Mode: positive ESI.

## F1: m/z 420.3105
{71.0860, 26} C5H11+
{85.1012, 14} C6H13+
{89.0596, 55}
{133.0860, 16}
{136.0758, 100} C8H10NO+
{155.0104, 44}
{165.0549, 69} C9H9O3+
{165.0912, 61} C10H13O2+
{182.0811, 87} C9H12NO3+
{183.0413, 43}
Call: Likely Tyr-C16:0, CCCCCCCCCCCCCCCC(=O)NC(Cc1ccc(O)cc1)C(=O)O or a close isomer (C25H41NO4, [M+H]+). Class: Carboxylic acids and derivatives. Eluted at 7.4 min.
Possible structures for C25H41NO4 [M+H]+ (probability): Tyr-C16:0, CCCCCCCCCCCCCCCC(=O)NC(Cc1ccc(O)cc1)C(=O)O (23%); other (77%)

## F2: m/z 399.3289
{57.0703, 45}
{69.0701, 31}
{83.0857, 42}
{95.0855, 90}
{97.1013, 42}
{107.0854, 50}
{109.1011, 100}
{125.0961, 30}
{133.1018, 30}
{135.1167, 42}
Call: Small ions: 135.1167 C10H15+, 133.1018 C10H13+, 125.0961 C8H13O+, 109.1011 C8H13+, 107.0854 C8H11+, 97.1013 C7H13+, 95.0855 C7H11+, 83.0857 C6H11+, 69.0701 C5H9+, 57.0703 C4H9+. Eluted at 7.2 min.

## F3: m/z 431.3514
{57.0703, 13} C4H9+
{71.0858, 20} C5H11+
{81.0703, 5} C6H9+
{85.1014, 6} C6H13+
{151.0754, 28} C9H11O2+
{165.0905, 11} C10H13O2+
{167.0702, 100} C9H11O3+
{168.0735, 8}
{193.0868, 5} C11H13O3+
{431.3528, 20} precursor
Call: Ion formula probably C28H47O3+. Eluted at 9.7 min.
Possible structures for C28H46O3 [M+H]+ (probability): CC(=CCC1=C(O)C(C)=C(C)C(=O)C1=O)CCCC(C)CCCC(C)CCCC(C)C (28%); CC1=C(C)C2=C(CCC(C)(CCCC(C)CCCC(C)CCCC(C)C)O2)C(=O)C1=O (16%); COC1=C(CC=C(C)CCCC(C)CCCC(C)CCCC(C)C)C(=O)C(C)=CC1=O (4%); other (52%)

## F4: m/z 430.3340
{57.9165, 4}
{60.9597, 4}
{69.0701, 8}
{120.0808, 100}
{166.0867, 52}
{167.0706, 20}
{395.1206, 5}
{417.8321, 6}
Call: Candidate ion formulas, none certain: C24H48NO3S+ (score 0.87, explains 74%). Top candidate: [M+H]+ of C24H47NO3S. If C24H48NO3S+: assigned ions: 167.0706 C9H11O3+, 166.0867 C9H12NO2+, 120.0808 C8H10N+, 69.0701 C5H9+. Eluted at 8.3 min.

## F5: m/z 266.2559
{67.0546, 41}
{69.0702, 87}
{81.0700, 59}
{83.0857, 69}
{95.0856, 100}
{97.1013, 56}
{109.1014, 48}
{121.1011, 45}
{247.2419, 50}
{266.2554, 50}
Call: Likely the lipid FA 18:1 (C18H34O2, [M+H-H2O]+). What was isolated is the M+1 isotope of that ion. Eluted at 8.4 min.

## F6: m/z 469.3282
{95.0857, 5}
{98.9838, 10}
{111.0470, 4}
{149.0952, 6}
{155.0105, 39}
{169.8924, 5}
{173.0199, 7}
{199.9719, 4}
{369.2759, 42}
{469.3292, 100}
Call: Ion formula probably C30H45O4+. A better scan would help confirm this. Eluted at 7.5 min.

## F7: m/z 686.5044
{57.0703, 27} C4H9+
{71.0858, 24} C5H11+
{85.1013, 16} C6H13+
{87.0443, 13} C4H7O2+
{89.0597, 47} C4H9O2+
{103.0390, 100} C4H7O3+
{103.0755, 7} C5H11O2+
{133.0860, 22} C6H13O3+
{147.0650, 10} C6H11O4+
{177.1121, 5} C8H17O4+
Call: [M+NH4]+ of C34H68O12; a weak lead is CCCCCCCCCCCCCCOCCOCCOCCOCCOCCOCCOCCOCCOCCOCC(=O)O or something close to it. Class: Carboxylic acids and derivatives. Eluted at 7.7 min.
Possible structures for C34H68O12 [M+NH4]+ (probability): CCCCCCCCCCCCCCOCCOCCOCCOCCOCCOCCOCCOCCOCCOCC(=O)O (65%); other (35%)

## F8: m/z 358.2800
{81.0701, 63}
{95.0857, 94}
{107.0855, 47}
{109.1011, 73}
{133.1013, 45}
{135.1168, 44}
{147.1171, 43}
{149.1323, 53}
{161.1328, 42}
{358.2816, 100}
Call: Small ions: 149.1323 C11H17+, 147.1171 C11H15+, 135.1168 C10H15+, 133.1013 C10H13+, 109.1011 C8H13+, 107.0855 C8H11+, 95.0857 C7H11+, 81.0701 C6H9+. Eluted at 10.3 min.

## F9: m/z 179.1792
{56.9651, 24}
{67.0545, 54} C5H7+
{72.9373, 20}
{81.0700, 100} C6H9+
{95.0855, 70} C7H11+
{109.1013, 34} C8H13+
{138.0915, 14}
{155.9747, 13}
{156.9694, 32}
{161.1324, 19}
Call: Ion formula probably C13H23+. The call may need more than this one scan. Eluted at 7.4 min.

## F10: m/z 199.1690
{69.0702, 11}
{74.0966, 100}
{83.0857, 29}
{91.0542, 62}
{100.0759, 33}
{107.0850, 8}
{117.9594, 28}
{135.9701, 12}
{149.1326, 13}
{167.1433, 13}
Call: C12H23O2+; most likely C12H22O2 as [M+H]+. No structure assigned. Some main peaks are unassigned, so the spectrum may be mixed. Eluted at 8.0 min.

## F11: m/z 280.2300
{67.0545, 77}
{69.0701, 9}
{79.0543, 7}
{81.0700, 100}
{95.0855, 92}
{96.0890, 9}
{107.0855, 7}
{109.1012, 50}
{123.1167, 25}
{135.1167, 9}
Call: Small ions: 79.0543 C6H7+, 69.0701 C5H9+, 67.0545 C5H7+. Eluted at 7.5 min.

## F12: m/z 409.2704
{57.0703, 11} C4H9+
{83.0858, 11} C6H11+
{95.0852, 13} C7H11+
{97.1012, 23} C7H13+
{98.9842, 47} H4O4P+
{109.1013, 23} C8H13+
{121.1010, 11} C9H13+
{133.1010, 13} C10H13+
{155.0104, 100} C3H8O5P+
{183.0421, 61} C5H12O5P+
Call: Ion formula probably C20H42O6P+. Eluted at 7.2 min.

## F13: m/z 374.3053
{69.0704, 11} C5H9+
{83.0854, 6} C6H11+
{97.1013, 8} C7H13+
{110.0601, 100} C6H8NO+
{111.0805, 6} C7H11O+
{144.0958, 6}
{161.9367, 6}
{251.8085, 6}
{295.9288, 6}
{374.3090, 14} precursor
Call: C24H40NO2+; most likely C24H39NO2 as [M+H]+. No structure assigned. Eluted at 8.8 min.

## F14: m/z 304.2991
{57.0703, 8} C4H9+
{80.0495, 31} C5H6N+
{81.0700, 6} C6H9+
{93.0696, 7} C7H9+
{95.0853, 6} C7H11+
{96.1326, 5}
{109.0275, 4}
{180.1013, 11}
{249.1283, 6}
{304.2986, 100} precursor
Call: [M]+ of C21H38N; a weak lead is Cetylpyridinium, CCCCCCCCCCCCCCCC[n+]1ccccc1 or something close to it. Class: Pyridines and derivatives. Eluted at 7.6 min.
Possible structures for C21H38N [M]+ (probability): Cetylpyridinium, CCCCCCCCCCCCCCCC[n+]1ccccc1 (62%); other (38%)

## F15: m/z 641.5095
{60.0449, 13} C2H6NO+
{69.0705, 8} C5H9+
{95.0853, 8} C7H11+
{106.0498, 51} C3H8NO3+
{145.0609, 100} C5H9N2O3+
{237.2205, 54} C16H29O+
{266.2474, 12} C17H32NO+
{294.2432, 38} C18H32NO2+
{312.2516, 9}
{381.2742, 22} C21H37N2O4+
Call: C36H69N2O7+; most likely C36H68N2O7 as [M+H]+. No structure assigned. Class: Carboxylic acids and derivatives. Eluted at 9.7 min.
Possible structures for C36H68N2O7 [M+H]+ (probability): CC(C)CCCCCCCCCCCC(=O)OC(CCCCCCCCCCC(C)C)CC(=O)NCC(=O)NC(CO)C(=O)O (10%); Topostin D (D640), CCCCCCCCCCCCCC(CC(=O)NCC(=O)NC(CO)C(=O)O)OC(=O)CCCCCCCCCCCC(C)C (8%); other (82%)

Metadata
Organism or sample type: Homo sapiens
MS platform: Q Exactive
Preparation in this study: Stool extracted with ethanol-water (9:1); reverse-phase C18 LC-MS/MS on a Q Exactive, positive electrospray mode, 5 uL injection.
Extract: ethanol-water (9:1)
Method: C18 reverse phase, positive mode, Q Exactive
Material: stool
Time: visit 2
Treatment: baseline (normal sleep)
Project: ONR Primary - Stool
